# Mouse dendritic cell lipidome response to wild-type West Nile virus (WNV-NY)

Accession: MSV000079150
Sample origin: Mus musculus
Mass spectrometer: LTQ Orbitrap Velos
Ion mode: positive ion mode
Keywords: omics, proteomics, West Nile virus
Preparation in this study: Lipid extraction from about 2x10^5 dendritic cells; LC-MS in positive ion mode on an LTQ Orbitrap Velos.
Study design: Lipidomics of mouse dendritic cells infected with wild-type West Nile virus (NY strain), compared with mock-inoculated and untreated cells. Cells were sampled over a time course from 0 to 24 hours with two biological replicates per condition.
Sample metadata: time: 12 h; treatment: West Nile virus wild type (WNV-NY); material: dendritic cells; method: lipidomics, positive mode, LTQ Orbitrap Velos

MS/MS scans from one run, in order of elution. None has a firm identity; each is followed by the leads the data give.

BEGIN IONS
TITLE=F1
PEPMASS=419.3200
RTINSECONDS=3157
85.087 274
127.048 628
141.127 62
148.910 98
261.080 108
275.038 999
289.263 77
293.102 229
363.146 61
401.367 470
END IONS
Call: Tentative composition C26H43O4+. A better scan would help confirm this. Some main peaks are unassigned, so the spectrum may be mixed.

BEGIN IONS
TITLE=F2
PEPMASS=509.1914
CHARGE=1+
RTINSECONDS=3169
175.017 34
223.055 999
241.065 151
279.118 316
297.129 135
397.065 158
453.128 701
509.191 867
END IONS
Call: Reads as metal adduct ion.

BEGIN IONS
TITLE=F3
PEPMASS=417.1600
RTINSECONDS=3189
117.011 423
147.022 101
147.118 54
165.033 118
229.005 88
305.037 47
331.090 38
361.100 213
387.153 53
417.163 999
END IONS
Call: [M+H]+ of C19H30O6P2; a weak lead is CC(C)(C)c1ccc(OP2OCC3(COP(O)OC3)CO2)c(C(C)(C)C)c1 or something close to it.
Chance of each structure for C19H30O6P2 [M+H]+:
  CC(C)(C)c1ccc(OP2OCC3(COP(O)OC3)CO2)c(C(C)(C)C)c1 (35%)
  CC(C)(C)c1cccc(C(C)(C)C)c1OP1OCC2(COP(O)OC2)CO1 (in silico) (3%)
  other (62%)
Peak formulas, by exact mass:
  m/z 147.022 C5H8O3P+
  m/z 147.118 C11H15+
  m/z 305.037 C11H15O6P2+ loss of C8H16
  m/z 331.090 C14H21O5P2+ loss of C5H10O
  m/z 361.100 C15H23O6P2+ loss of C4H8
  m/z 387.153 C18H29O5P2+ loss of CH2O
  m/z 417.163 precursor

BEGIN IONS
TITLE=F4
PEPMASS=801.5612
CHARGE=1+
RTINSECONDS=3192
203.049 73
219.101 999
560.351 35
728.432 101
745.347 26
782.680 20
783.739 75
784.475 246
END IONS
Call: Tentative composition C48H73N4O6+. Another ion of the same compound would help confirm this.
Peak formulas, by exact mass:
  m/z 219.101 C8H15N2O5+

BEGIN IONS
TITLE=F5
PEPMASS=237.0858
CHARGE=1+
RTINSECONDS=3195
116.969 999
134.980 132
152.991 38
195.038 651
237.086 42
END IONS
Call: Likely calcium adduct ion: CaC8H21O3S+.

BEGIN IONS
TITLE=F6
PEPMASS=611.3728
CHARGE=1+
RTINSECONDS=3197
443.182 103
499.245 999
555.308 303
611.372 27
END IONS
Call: Tentative composition C40H52O3P+.
Chance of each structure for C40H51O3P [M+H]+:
  CC(C)(C)c1ccc(OP(Oc2ccc(-c3ccccc3)cc2)Oc2ccc(C(C)(C)C)cc2C(C)(C)C)c(C(C)(C)C)c1 (in silico) (10%)
  other (90%)
Peak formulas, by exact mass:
  m/z 443.182 C28H28O3P+ loss of C12H24
  m/z 499.245 C32H36O3P+ loss of C8H16
  m/z 555.308 C36H44O3P+ loss of C4H8
  m/z 611.372 precursor

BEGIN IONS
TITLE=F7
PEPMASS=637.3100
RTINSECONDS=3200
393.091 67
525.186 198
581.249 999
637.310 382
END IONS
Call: Candidate ion formulas, none certain: C29H49O15+ 0.35. Neutral losses: C4H8 to 581.249.

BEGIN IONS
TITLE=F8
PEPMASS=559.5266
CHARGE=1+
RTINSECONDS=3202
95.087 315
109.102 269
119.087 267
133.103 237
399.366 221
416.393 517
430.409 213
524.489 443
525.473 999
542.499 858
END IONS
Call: Candidate ion formulas, none certain: C36H67N2O2+ 0.36. Neutral losses: NH3 to 542.499, H2O + NH3 to 524.489.

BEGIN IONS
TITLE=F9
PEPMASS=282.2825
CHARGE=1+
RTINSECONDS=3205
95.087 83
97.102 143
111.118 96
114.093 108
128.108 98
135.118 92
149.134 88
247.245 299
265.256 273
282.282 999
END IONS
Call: Tentatively the lipid FA 18:1 amide (C18H35NO, [M+H]+).
Peak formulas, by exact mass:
  m/z 95.087 C7H11+ loss of C11H25NO
  m/z 97.102 C7H13+ loss of C11H23NO
  m/z 111.118 C8H15+ loss of C10H21NO
  m/z 114.093 C6H12NO+ loss of C12H24
  m/z 128.108 C7H14NO+ loss of C11H22
  m/z 135.118 C10H15+ loss of C8H21NO
  m/z 149.134 C11H17+ loss of C7H19NO
  m/z 247.245 C18H31+ loss of H2O + NH3
  m/z 265.256 C18H33O+ loss of NH3
  m/z 282.282 precursor

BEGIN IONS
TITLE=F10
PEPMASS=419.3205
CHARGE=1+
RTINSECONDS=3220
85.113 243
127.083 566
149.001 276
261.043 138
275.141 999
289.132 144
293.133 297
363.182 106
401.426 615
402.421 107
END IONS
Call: Tentative composition C26H43O4+. A better scan would help confirm this. Some main peaks are unassigned, so the spectrum may be mixed.

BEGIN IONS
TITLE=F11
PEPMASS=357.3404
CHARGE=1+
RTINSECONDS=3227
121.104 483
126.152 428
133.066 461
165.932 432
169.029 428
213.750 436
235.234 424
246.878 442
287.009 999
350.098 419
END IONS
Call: Tentative composition C22H45O3+. A better scan would help confirm this.

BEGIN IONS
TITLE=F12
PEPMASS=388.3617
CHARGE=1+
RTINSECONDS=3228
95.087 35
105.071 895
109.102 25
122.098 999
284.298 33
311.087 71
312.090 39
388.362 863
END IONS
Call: Likely formula C26H45NO ([M+H]+, ion C26H46NO+).
Chance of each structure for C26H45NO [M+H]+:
  N-(2-phenylethyl)octadecanamide, CCCCCCCCCCCCCCCCCC(=O)NCCc1ccccc1 (in silico) (17%)
  other (83%)
Peak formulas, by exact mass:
  m/z 105.071 C8H9+
  m/z 122.098 C8H12N+
  m/z 388.362 precursor

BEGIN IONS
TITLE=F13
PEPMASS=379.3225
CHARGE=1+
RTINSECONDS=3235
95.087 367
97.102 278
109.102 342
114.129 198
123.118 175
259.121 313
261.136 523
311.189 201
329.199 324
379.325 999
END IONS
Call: Tentative composition C22H44NaO3+. Another ion of the same compound would help confirm this.

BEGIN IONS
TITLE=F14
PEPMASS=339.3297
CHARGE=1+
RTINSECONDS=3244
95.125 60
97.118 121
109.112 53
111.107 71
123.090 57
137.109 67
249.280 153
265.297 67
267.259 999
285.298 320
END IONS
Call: Ion formula C22H43O2+; adduct and structure open. A better scan would help confirm this. Some main peaks are unassigned, so the spectrum may be mixed.

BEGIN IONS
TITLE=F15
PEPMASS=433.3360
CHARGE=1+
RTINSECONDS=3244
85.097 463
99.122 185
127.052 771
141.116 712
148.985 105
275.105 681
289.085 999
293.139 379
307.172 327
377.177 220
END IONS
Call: Tentative composition C27H45O4+. A better scan would help confirm this. Some main peaks are unassigned, so the spectrum may be mixed.

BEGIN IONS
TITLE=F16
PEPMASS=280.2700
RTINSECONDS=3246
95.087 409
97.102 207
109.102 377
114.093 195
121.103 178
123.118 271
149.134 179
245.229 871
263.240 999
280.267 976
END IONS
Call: Not annotated.

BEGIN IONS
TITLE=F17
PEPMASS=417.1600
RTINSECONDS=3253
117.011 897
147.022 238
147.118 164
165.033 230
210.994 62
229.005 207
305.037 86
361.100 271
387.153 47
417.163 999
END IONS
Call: [M+H]+ of C19H30O6P2; a weak lead is CC(C)(C)c1ccc(OP2OCC3(COP(O)OC3)CO2)c(C(C)(C)C)c1 or something close to it.
Chance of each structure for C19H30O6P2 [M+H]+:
  CC(C)(C)c1ccc(OP2OCC3(COP(O)OC3)CO2)c(C(C)(C)C)c1 (35%)
  CC(C)(C)c1cccc(C(C)(C)C)c1OP1OCC2(COP(O)OC2)CO1 (in silico) (3%)
  other (62%)
Peak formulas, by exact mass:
  m/z 147.022 C5H8O3P+
  m/z 147.118 C11H15+
  m/z 305.037 C11H15O6P2+ loss of C8H16
  m/z 361.100 C15H23O6P2+ loss of C4H8
  m/z 387.153 C18H29O5P2+ loss of CH2O
  m/z 417.163 precursor

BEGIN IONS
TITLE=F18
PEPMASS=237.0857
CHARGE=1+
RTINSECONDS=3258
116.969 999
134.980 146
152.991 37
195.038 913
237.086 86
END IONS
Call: Likely calcium adduct ion: CaC8H21O3S+.

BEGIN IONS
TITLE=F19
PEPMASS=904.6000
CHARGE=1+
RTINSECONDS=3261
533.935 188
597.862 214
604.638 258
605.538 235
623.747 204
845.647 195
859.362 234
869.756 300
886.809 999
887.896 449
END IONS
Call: Tentative composition C47H87NO13P+. A better scan would help confirm this. Some main peaks are unassigned, so the spectrum may be mixed.

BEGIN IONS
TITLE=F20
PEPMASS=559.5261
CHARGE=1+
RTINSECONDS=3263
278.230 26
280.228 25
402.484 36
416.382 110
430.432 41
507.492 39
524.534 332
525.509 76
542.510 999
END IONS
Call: Tentative composition C36H67N2O2+. A better scan would help confirm this. Some main peaks are unassigned, so the spectrum may be mixed.

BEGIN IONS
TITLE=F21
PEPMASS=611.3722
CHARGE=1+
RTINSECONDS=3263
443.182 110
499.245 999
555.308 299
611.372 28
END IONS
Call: Tentative composition C40H52O3P+.
Chance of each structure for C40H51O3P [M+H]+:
  CC(C)(C)c1ccc(OP(Oc2ccc(-c3ccccc3)cc2)Oc2ccc(C(C)(C)C)cc2C(C)(C)C)c(C(C)(C)C)c1 (in silico) (10%)
  other (90%)
Peak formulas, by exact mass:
  m/z 443.182 C28H28O3P+ loss of C12H24
  m/z 499.245 C32H36O3P+ loss of C8H16
  m/z 555.308 C36H44O3P+ loss of C4H8
  m/z 611.372 precursor

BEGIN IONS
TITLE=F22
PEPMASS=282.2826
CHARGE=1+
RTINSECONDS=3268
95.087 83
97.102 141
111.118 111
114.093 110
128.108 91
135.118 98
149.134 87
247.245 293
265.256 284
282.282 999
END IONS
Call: Tentatively the lipid FA 18:1 amide (C18H35NO, [M+H]+).
Peak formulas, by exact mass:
  m/z 95.087 C7H11+ loss of C11H25NO
  m/z 97.102 C7H13+ loss of C11H23NO
  m/z 111.118 C8H15+ loss of C10H21NO
  m/z 114.093 C6H12NO+ loss of C12H24
  m/z 128.108 C7H14NO+ loss of C11H22
  m/z 135.118 C10H15+ loss of C8H21NO
  m/z 149.134 C11H17+ loss of C7H19NO
  m/z 247.245 C18H31+ loss of H2O + NH3
  m/z 265.256 C18H33O+ loss of NH3
  m/z 282.282 precursor

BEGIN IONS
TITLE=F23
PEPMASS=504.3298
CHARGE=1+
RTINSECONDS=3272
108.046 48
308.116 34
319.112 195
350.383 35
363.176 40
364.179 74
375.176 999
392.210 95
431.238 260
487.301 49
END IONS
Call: Likely formula C29H43O4P ([M+NH4]+, ion C29H47NO4P+).
Chance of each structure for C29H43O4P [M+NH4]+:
  CC(C)(C)c1cc2c(c(C(C)(C)C)c1)OP(=O)(O)Oc1c(cc(C(C)(C)C)cc1C(C)(C)C)C2 (36%)
  other (64%)
Peak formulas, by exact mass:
  m/z 319.112 C17H20O4P+ loss of C12H27N
  m/z 375.176 C21H28O4P+ loss of C8H19N
  m/z 431.238 C25H36O4P+ loss of C4H11N
  m/z 487.301 C29H44O4P+ loss of NH3

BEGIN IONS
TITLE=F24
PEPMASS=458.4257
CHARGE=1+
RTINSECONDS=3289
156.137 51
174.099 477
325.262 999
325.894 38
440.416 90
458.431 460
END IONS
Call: Ion formula C27H56NO4+; adduct and structure open. A better scan would help confirm this. Some main peaks are unassigned, so the spectrum may be mixed.

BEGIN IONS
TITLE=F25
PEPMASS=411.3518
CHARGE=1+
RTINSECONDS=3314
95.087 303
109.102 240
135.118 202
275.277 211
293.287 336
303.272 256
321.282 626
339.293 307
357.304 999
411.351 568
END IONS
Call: Tentative composition C25H47O4+.
Peak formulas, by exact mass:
  m/z 95.087 C7H11+
  m/z 109.102 C8H13+
  m/z 135.118 C10H15+
  m/z 275.277 C20H35+ loss of C5H12O4
  m/z 293.287 C20H37O+ loss of C5H10O3
  m/z 321.282 C21H37O2+ loss of C4H10O2
  m/z 339.293 C21H39O3+ loss of C4H8O
  m/z 357.304 C21H41O4+ loss of C4H6
  m/z 411.351 precursor

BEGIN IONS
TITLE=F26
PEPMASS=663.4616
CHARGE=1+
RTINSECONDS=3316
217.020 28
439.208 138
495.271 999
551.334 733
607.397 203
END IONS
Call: Likely Tris(2,4-di-tert-butylphenyl)phosphate, CC(C)(C)c1ccc(OP(=O)(Oc2ccc(C(C)(C)C)cc2C(C)(C)C)Oc2ccc(C(C)(C)C)cc2C(C)(C)C)c(C(C)(C)C)c1 (C42H63O4P, [M+H]+). Class: Organic phosphoric acids and derivatives.
Chance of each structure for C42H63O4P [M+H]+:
  Tris(2,4-di-tert-butylphenyl)phosphate, CC(C)(C)c1ccc(OP(=O)(Oc2ccc(C(C)(C)C)cc2C(C)(C)C)Oc2ccc(C(C)(C)C)cc2C(C)(C)C)c(C(C)(C)C)c1 (80%)
  tris(3,5-ditert-butylphenyl) phosphate, CC(C)(C)c1cc(OP(=O)(Oc2cc(C(C)(C)C)cc(C(C)(C)C)c2)Oc2cc(C(C)(C)C)cc(C(C)(C)C)c2)cc(C(C)(C)C)c1 (4%)
  other (16%)
Peak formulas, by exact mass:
  m/z 439.208 C26H32O4P+
  m/z 495.271 C30H40O4P+ loss of C12H24
  m/z 551.334 C34H48O4P+ loss of C8H16
  m/z 607.397 C38H56O4P+ loss of C4H8

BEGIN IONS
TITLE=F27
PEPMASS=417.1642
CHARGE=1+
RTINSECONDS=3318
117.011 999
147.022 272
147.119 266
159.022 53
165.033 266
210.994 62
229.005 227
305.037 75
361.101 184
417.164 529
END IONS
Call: [M+H]+ of C19H30O6P2; a weak lead is CC(C)(C)c1ccc(OP2OCC3(COP(O)OC3)CO2)c(C(C)(C)C)c1 or something close to it.
Chance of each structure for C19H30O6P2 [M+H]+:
  CC(C)(C)c1ccc(OP2OCC3(COP(O)OC3)CO2)c(C(C)(C)C)c1 (34%)
  CC(C)(C)c1cccc(C(C)(C)C)c1OP1OCC2(COP(O)OC2)CO1 (in silico) (3%)
  other (63%)
Peak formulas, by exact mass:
  m/z 147.022 C5H8O3P+
  m/z 147.119 C11H15+
  m/z 159.022 C6H8O3P+
  m/z 305.037 C11H15O6P2+ loss of C8H16
  m/z 361.101 C15H23O6P2+ loss of C4H8
  m/z 417.164 precursor

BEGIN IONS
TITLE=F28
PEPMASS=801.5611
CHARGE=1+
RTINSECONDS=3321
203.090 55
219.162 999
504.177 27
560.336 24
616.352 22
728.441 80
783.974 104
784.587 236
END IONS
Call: Likely formula C48H69N3O6 ([M+NH4]+, ion C48H73N4O6+). Another ion of the same compound would help confirm this.
Peak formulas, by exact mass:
  m/z 203.090 C16H11+

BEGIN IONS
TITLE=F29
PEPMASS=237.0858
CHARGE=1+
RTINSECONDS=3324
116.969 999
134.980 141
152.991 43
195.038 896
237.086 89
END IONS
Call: Likely calcium adduct ion: CaC8H21O3S+.

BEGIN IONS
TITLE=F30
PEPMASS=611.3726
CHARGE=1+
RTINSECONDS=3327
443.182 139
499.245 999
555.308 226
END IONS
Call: Tentative composition C40H52O3P+. Class: Benzene and substituted derivatives.
Chance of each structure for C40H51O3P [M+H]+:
  CC(C)(C)c1ccc(OP(Oc2ccc(-c3ccccc3)cc2)Oc2ccc(C(C)(C)C)cc2C(C)(C)C)c(C(C)(C)C)c1 (in silico) (10%)
  other (90%)
Peak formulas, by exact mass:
  m/z 443.182 C28H28O3P+ loss of C12H24
  m/z 499.245 C32H36O3P+ loss of C8H16
  m/z 555.308 C36H44O3P+ loss of C4H8

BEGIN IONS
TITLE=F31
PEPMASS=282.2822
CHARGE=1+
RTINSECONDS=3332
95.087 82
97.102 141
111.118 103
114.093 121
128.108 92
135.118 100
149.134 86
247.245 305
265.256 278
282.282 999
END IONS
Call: Tentatively the lipid FA 18:1 amide (C18H35NO, [M+H]+).
Peak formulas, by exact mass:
  m/z 95.087 C7H11+ loss of C11H25NO
  m/z 97.102 C7H13+ loss of C11H23NO
  m/z 111.118 C8H15+ loss of C10H21NO
  m/z 114.093 C6H12NO+ loss of C12H24
  m/z 128.108 C7H14NO+ loss of C11H22
  m/z 135.118 C10H15+ loss of C8H21NO
  m/z 149.134 C11H17+ loss of C7H19NO
  m/z 247.245 C18H31+ loss of H2O + NH3
  m/z 265.256 C18H33O+ loss of NH3
  m/z 282.282 precursor

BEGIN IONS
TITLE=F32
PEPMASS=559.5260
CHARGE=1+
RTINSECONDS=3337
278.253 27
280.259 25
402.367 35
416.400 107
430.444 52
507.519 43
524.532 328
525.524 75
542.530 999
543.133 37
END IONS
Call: Tentative composition C36H67N2O2+. A better scan would help confirm this. Some main peaks are unassigned, so the spectrum may be mixed.

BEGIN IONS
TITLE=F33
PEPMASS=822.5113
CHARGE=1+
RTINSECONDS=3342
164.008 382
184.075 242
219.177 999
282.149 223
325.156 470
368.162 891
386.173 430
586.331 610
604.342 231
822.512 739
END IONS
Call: Likely formula C48H69N3O7 ([M+Na]+, ion C48H69N3NaO7+).
Chance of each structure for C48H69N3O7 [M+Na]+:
  CC(C)(C)c1cc(Cn2c(=O)n(Cc3cc(C(C)(C)C)c(O)c(C(C)(C)C)c3)c(=O)n(Cc3cc(C(C)(C)C)c(O)c(C(C)(C)CO)c3)c2=O)cc(C(C)(C)C)c1O (in silico) (7%)
  CC(C)(C)c1cc(Cn2c(=O)n(Cc3cc(C(C)(C)C)c(O)c(C(C)(C)C)c3)c(=O)n(C(O)c3cc(C(C)(C)C)c(O)c(C(C)(C)C)c3)c2=O)cc(C(C)(C)C)c1O (in silico) (4%)
  CC(C)(C)c1cc(Cn2c(=O)n(Cc3cc(C(C)(C)C)c(O)c(C(C)(C)C)c3)c(=O)n(Cc3cc(C(C)(C)C)c(O)c(C(C)(C)C)c3O)c2=O)cc(C(C)(C)C)c1O (in silico) (4%)
  other (85%)
Peak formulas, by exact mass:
  m/z 164.008 C4H3N3NaO3+
  m/z 822.512 precursor

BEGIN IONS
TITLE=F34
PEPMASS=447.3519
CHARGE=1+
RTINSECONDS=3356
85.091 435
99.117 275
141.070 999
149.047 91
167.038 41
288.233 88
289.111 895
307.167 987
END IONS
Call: Tentative composition C28H47O4+. A better scan would help confirm this. Some main peaks are unassigned, so the spectrum may be mixed.
